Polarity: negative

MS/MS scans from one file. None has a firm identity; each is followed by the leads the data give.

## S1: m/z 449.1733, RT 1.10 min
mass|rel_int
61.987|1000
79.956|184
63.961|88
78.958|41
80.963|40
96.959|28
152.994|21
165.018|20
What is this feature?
Formula candidates: C22H29N2O6S- 0.15.

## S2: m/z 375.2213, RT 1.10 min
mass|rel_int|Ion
279.232|1000|C18H31O2-
359.156|34|
291.090|34|
Best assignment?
Tentative composition C19H35O5S-. (p = 0.76)

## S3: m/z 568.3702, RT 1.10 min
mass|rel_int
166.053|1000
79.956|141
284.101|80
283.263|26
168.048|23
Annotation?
Formula candidates: C31H54NO6S- 0.17.

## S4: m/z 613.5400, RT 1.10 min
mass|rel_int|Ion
255.232|1000|C16H31O2-
283.263|264|C18H35O2-
166.053|230|
79.956|55|
168.048|50|
167.056|22|
Which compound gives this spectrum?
Tentative composition C37H73O6-. (p = 0.82)

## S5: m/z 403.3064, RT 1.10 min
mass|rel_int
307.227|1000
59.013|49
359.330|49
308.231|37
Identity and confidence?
Formula candidates: C22H43O6- 0.72. Under C22H43O6-: fragments: 307.227 C19H31O3-, 59.013 C2H3O2-.

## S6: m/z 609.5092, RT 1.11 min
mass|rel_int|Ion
279.232|1000|C18H31O2-
255.232|722|C16H31O2-
Which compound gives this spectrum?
Ion C37H69O6-, likely [M-H]- of C37H70O6; structure open. (p = 0.71)

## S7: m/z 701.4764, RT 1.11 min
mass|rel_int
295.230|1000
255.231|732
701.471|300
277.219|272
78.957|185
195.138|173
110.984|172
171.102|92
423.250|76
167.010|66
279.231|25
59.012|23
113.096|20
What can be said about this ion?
Ion C38H70O9P-, likely [M-H]- of C38H71O9P; structure open.

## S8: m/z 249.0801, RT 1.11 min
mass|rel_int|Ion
96.958|1000|HO4S-
249.080|566|precursor
Identity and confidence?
Ion C10H17O5S-, likely [M-H]- of C10H18O5S; structure open. (p = 0.92)

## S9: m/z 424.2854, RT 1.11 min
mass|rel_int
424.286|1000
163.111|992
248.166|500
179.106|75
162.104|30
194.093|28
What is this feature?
Formula candidates: C24H42NO3S- 0.37.

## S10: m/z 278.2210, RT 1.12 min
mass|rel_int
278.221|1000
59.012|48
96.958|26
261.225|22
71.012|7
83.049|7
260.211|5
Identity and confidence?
Ion C18H29O2-, likely [M-H]- of C18H30O2; structure open. The selected precursor is its M+1 isotope peak. (p = 0.78)

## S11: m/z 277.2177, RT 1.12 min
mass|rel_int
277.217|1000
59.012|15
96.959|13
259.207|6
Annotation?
Ion C18H29O2-, likely [M-H]- of C18H30O2; structure open.

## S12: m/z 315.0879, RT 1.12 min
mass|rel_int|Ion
125.023|1000|C6H5O3-
315.087|211|precursor
57.033|175|C3H5O-
179.035|132|C9H7O4-
81.033|73|C5H5O-
83.012|32|
135.044|26|
Best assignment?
Ion C17H15O6-, likely [M-H]- of C17H16O6; structure open. (p = 0.88)

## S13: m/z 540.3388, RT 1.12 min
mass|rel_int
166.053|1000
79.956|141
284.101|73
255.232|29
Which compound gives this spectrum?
Formula candidates: C29H50NO6S- 0.23.

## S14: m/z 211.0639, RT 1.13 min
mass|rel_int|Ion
96.958|1000|HO4S-
211.064|886|precursor
98.954|64|
79.956|25|
What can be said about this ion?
Tentative composition C7H15O5S-. Class: Organic sulfuric acids and derivatives. (p = 0.67).
Chance of each structure for C7H16O5S [M-H]-: 2-hydroxyheptyl hydrogen sulfate, CCCCCC(O)COS(=O)(=O)O (in silico) (6%); 2-(2-methylbutoxy)ethyl hydrogen sulfate, CCC(C)COCCOS(=O)(=O)O (5%); 4-(3-hydroxypropoxy)butane-1-sulfonic acid, O=S(=O)(O)CCCCOCCCO (4%); other (85%)

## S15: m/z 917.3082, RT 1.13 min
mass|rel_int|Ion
347.094|1000|C14H19O10-
270.086|50|
166.052|30|
348.096|23|
What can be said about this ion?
Tentative composition C44H53O21-. (p = 0.64)

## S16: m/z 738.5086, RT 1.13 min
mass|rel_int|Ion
279.231|1000|C18H31O2-
738.505|187|precursor
78.957|163|O3P-
152.995|137|C3H6O5P-
Which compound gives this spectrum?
Ion C41H73NO8P-, likely [M-H]- of C41H74NO8P; structure open. Class: Glycerophospholipids. (p = 1.00).
Chance of each structure for C41H74NO8P [M-H]-: LNAPE 18:2/N-18:2, CCCCCC=CCC=CCCCCCCCC(=O)NCCOP(=O)(O)OCC(O)COC(=O)CCCCCCCC=CCC=CCCCCC (30%); other (70%)

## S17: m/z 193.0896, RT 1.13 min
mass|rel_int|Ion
193.090|1000|precursor
79.955|628|
96.958|132|
80.964|40|HO3S-
81.952|15|
Which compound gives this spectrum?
Ion C8H17O3S-, likely [M-H]- of C8H18O3S; structure open. (p = 0.89).
Chance of each structure for C8H18O3S [M-H]-: octane-1-sulfonic acid, CCCCCCCCS(=O)(=O)O (30%); other (70%)

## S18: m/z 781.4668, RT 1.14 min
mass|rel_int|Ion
277.217|1000|C18H29O2-
211.065|627|
249.185|496|C16H25O2-
61.987|415|
96.959|408|
166.053|379|
279.232|357|C18H31O2-
59.012|273|C2H3O2-
79.956|264|
80.964|191|
542.707|135|
255.232|125|C16H31O2-
522.872|123|
681.910|118|
401.653|117|
253.218|111|
99.068|96|
Best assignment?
Tentative composition C42H70O11P-. (p = 0.52)

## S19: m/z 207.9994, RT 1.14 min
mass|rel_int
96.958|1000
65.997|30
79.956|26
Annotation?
Likely inorganic or metal-containing ion. (p = 0.80)
